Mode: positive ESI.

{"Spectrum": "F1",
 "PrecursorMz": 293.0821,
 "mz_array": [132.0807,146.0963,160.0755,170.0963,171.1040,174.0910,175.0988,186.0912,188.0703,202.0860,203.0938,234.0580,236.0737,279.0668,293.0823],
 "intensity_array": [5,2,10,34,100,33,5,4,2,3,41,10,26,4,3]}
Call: Candidate ion formulas, none certain: C9H18N4O3PS+ 0.55. If right, neutral C9H17N4O3PS, [M+H]+. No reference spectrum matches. It comes off at 673 s.

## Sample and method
Source given for the study: environmental samples
Method: carbonyl derivatization
Data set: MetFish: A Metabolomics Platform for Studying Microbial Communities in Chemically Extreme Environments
